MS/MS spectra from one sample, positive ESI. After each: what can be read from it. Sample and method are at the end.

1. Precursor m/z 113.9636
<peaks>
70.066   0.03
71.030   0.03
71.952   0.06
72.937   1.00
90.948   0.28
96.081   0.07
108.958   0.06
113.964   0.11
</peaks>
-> Reads as iron adduct ion (FeC2H4NO+). RT 4.6 min.

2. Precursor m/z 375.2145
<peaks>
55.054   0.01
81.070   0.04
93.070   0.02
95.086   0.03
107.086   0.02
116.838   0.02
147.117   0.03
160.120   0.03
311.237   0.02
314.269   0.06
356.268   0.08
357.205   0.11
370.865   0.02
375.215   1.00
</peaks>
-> C20H32NaO5+; most likely C20H32O5 as [M+Na]+. No structure assigned. RT 4.6 min.
Peak assignments: 55.054 C4H7+; 81.070 C6H9+; 93.070 C7H9+; 95.086 C7H11+; 107.086 C8H11+; 147.117 C11H15+; 357.205 C20H30NaO4+; 375.215 C20H32NaO5+ precursor
Chance of each structure for C20H32O5 [M+Na]+: PGI2, CCCCCC(O)C=CC1C(O)CC2OC(=CCCCC(=O)O)CC21 (0.33); PGD2 (LMFA03010004), CCCCCC(O)C=CC1C(=O)CC(O)C1CC=CCCCC(=O)O (0.11); Prostaglandin H2, CCCCCC(O)C=CC1C2CC(OO2)C1CC=CCCCC(=O)O (0.08); none of these (0.48)

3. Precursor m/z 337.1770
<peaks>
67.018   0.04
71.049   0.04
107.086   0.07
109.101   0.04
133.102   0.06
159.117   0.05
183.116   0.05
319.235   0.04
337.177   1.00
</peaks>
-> Tentative composition C20H26NaO3+. RT 4.6 min.
Peak assignments: 67.018 C4H3O+; 71.049 C4H7O+; 107.086 C8H11+; 109.101 C8H13+; 133.102 C10H13+; 159.117 C12H15+; 337.177 C20H26NaO3+ precursor
Chance of each structure for C20H26O3 [M+Na]+: CC1=CC2C(C)CC3C(C4C=C(C)C5(O)C(=O)OC24C15)C3(C)C (0.17); none of these (0.83)

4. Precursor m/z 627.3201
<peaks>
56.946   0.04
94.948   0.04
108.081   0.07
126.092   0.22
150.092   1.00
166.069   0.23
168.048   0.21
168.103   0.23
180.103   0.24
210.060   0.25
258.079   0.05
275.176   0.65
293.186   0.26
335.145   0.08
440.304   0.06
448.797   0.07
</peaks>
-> C33H47N4O6S+; most likely C33H46N4O6S as [M+H]+. No structure assigned. RT 4.6 min.
Peak assignments: 108.081 C7H10N+; 126.092 C7H12NO+; 150.092 C9H12NO+; 166.069 C9H12NS+; 168.048 C8H10NOS+; 168.103 C9H14NO2+; 180.103 C10H14NO2+; 275.176 C16H23N2O2+; 293.186 C16H25N2O3+; 335.145 C25H19O+

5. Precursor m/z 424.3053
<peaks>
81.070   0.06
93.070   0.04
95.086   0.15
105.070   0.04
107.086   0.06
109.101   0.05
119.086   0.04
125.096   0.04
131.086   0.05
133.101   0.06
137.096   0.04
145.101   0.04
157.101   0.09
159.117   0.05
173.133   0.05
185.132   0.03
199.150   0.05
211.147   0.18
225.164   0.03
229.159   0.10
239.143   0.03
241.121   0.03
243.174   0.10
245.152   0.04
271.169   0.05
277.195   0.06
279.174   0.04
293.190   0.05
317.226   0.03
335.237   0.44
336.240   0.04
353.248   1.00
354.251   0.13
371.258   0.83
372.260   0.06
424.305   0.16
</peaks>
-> Likely 3-Dehydrocholic acid, CC(CCC(=O)O)C1CCC2C3C(O)CC4CC(=O)CCC4(C)C3CC(O)C12C or a close isomer (C24H38O5, [M+NH4]+). Class: Steroids and steroid derivatives. RT 4.6 min.
Peak assignments: 81.070 C6H9+; 93.070 C7H9+; 95.086 C7H11+; 105.070 C8H9+; 107.086 C8H11+; 109.101 C8H13+; 125.096 C8H13O+; 131.086 C10H11+; 133.101 C10H13+; 137.096 C9H13O+; 145.101 C11H13+; 157.101 C12H13+; 159.117 C12H15+; 173.133 C13H17+; 229.159 C16H21O+; 277.195 C21H25+; 293.190 C21H25O+; 335.237 C24H31O+; 353.248 C24H33O2+; 371.258 C24H35O3+; 424.305 C24H42NO5+ precursor
Chance of each structure for C24H38O5 [M+NH4]+: 3-Dehydrocholic acid, CC(CCC(=O)O)C1CCC2C3C(O)CC4CC(=O)CCC4(C)C3CC(O)C12C (0.38); none of these (0.62)

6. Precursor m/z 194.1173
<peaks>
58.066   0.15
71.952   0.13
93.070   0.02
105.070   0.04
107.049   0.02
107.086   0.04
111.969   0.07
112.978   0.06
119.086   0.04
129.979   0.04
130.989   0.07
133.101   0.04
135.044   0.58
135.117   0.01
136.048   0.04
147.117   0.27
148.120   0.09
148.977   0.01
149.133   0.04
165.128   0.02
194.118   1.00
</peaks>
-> C11H16NO2+; most likely C11H16NO2 as [M]+. No structure assigned. RT 4.7 min.
Peak assignments: 58.066 C3H8N+; 105.070 C8H9+; 107.086 C8H11+; 119.086 C9H11+; 133.101 C10H13+; 135.044 C8H7O2+; 194.118 C11H16NO2+ precursor
Chance of each structure for C11H16NO2 [M]+: (4-carboxyphenyl)methyl-trimethylazanium, C[N+](C)(C)Cc1ccc(C(=O)O)cc1 (0.48); (3-carboxyphenyl)methyl-trimethylazanium, C[N+](C)(C)Cc1cccc(C(=O)O)c1 (0.03); none of these (0.49)

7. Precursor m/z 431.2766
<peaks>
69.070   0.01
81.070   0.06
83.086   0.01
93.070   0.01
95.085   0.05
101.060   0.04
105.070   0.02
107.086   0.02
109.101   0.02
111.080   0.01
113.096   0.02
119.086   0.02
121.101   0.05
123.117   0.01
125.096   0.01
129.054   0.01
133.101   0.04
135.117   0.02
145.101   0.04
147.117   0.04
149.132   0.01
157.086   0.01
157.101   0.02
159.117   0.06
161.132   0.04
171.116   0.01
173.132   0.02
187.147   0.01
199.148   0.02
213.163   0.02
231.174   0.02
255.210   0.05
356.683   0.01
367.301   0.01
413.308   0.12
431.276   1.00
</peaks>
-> C24H40NaO5+; most likely C24H40O5 as [M+Na]+. No structure assigned. Class: Steroids and steroid derivatives. RT 4.7 min.
Peak assignments: 69.070 C5H9+; 81.070 C6H9+; 83.086 C6H11+; 93.070 C7H9+; 95.085 C7H11+; 101.060 C5H9O2+; 105.070 C8H9+; 107.086 C8H11+; 109.101 C8H13+; 111.080 C7H11O+; 113.096 C7H13O+; 119.086 C9H11+; 121.101 C9H13+; 123.117 C9H15+; 125.096 C8H13O+; 129.054 C6H9O3+; 133.101 C10H13+; 135.117 C10H15+; 145.101 C11H13+; 147.117 C11H15+; 157.086 C8H13O3+; 157.101 C12H13+; 159.117 C12H15+; 161.132 C12H17+; 171.116 C13H15+; 173.132 C13H17+; 187.147 C14H19+; 199.148 C15H19+; 213.163 C16H21+; 231.174 C16H23O+; 255.210 C19H27+; 431.276 C24H40NaO5+ precursor
Chance of each structure for C24H40O5 [M+Na]+: cholic acid, CC(CCC(=O)O)C1CCC2C3C(O)CC4CC(O)CCC4(C)C3CC(O)C12C (0.22); CC(C(=O)OCCO)C1CCC2C3C(O)CC4CC(O)CCC4(C)C3CCC12C (0.05); 3alpha,11beta,12beta-Trihydroxy-5beta-cholan-24-oic Acid, CC(CCC(=O)O)C1CCC2C3CCC4CC(O)CCC4(C)C3C(O)C(O)C12C (0.04); 6a,12a-Dihydroxylithocholic acid, CC(CCC(=O)O)C1CCC2C3CC(O)C4CC(O)CCC4(C)C3CC(O)C12C (0.04); 1,3,12-Trihydroxycholan-24-oic acid, CC(CCC(=O)O)C1CCC2C3CCC4CC(O)CC(O)C4(C)C3CC(O)C12C (0.03); none of these (0.62)

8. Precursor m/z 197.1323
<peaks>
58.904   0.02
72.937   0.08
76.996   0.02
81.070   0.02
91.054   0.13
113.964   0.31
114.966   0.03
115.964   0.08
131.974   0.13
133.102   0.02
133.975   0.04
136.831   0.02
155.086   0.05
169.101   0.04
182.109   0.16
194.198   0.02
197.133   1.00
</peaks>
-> Tentative composition C15H17+. This scan alone may not settle the call. RT 4.7 min.

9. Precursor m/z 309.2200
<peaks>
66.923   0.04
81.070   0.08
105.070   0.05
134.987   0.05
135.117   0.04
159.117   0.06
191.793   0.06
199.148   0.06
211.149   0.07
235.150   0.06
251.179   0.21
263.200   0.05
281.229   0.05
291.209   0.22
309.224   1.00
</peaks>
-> Neutral losses: H2O to 291.209. Small ions: 159.117 C12H15+, 135.117 C10H15+, 105.070 C8H9+, 81.070 C6H9+. RT 4.7 min.

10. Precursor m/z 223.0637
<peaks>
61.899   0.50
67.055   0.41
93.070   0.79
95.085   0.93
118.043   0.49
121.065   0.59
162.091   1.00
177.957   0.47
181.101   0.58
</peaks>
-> Reads as inorganic or metal-containing ion. This scan alone may not settle the call. RT 4.7 min.

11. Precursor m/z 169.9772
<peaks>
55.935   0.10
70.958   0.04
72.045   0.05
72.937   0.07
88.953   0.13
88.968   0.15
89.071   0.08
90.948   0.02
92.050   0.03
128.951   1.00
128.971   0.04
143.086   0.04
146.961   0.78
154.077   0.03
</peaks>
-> Reads as inorganic or metal-containing ion. RT 4.7 min.

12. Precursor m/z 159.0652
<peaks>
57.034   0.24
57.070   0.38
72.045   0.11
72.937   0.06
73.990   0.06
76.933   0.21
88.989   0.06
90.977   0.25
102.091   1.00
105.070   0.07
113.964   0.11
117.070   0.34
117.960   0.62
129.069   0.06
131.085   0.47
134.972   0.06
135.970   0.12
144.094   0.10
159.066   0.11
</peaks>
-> Tentative composition C7H11O4+. This scan alone may not settle the call. RT 4.7 min.

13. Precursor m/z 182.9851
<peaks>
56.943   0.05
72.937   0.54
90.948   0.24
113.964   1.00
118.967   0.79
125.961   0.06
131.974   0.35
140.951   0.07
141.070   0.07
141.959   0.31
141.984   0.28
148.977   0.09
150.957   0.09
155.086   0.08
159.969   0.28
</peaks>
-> Reads as inorganic or metal-containing ion. RT 4.7 min.

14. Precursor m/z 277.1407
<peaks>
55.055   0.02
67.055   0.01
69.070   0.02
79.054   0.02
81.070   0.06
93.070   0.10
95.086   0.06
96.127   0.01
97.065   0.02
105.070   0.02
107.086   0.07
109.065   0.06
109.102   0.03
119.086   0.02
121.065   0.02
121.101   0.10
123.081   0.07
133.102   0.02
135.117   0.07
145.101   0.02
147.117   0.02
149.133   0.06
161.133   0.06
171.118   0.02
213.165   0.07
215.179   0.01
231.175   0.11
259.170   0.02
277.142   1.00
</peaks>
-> C14H22NaO4+; most likely C14H22O4 as [M+Na]+. No structure assigned. RT 4.8 min.
Peak assignments: 55.055 C4H7+; 67.055 C5H7+; 69.070 C5H9+; 79.054 C6H7+; 81.070 C6H9+; 93.070 C7H9+; 95.086 C7H11+; 97.065 C6H9O+; 105.070 C8H9+; 107.086 C8H11+; 109.065 C7H9O+; 109.102 C8H13+; 119.086 C9H11+; 121.065 C8H9O+; 121.101 C9H13+; 123.081 C8H11O+; 133.102 C10H13+; 135.117 C10H15+; 145.101 C11H13+; 147.117 C11H15+; 149.133 C11H17+; 161.133 C12H17+; 277.142 C14H22NaO4+ precursor

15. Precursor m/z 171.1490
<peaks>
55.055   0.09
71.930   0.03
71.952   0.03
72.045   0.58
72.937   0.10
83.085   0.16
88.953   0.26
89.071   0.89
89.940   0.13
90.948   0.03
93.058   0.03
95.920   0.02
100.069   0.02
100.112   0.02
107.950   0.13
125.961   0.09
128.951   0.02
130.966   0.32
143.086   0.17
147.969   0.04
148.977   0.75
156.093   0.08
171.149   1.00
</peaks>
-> Tentatively 3-Cyclohexyl-1,1-dimethylurea, CN(C)C(=O)NC1CCCCC1 (C9H18N2O, [M+H]+). RT 4.8 min.

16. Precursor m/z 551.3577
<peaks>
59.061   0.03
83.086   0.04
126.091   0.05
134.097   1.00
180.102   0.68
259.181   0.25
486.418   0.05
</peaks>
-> Small ions: 134.097 C9H12N+, 126.091 C7H12NO+. RT 4.8 min.

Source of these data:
Sample origin: Rattus norvegicus
Mass spectrometer: Q Exactive
Preparation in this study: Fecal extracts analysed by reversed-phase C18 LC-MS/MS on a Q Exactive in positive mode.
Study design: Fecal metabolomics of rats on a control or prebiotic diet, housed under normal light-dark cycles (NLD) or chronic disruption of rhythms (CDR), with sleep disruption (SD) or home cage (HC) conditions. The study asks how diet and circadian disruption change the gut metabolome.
Setting: normal light-dark cycle
Treatment: prebiotic diet
Material: feces
Dataset: ONR Primary - Rat - fecal
MassIVE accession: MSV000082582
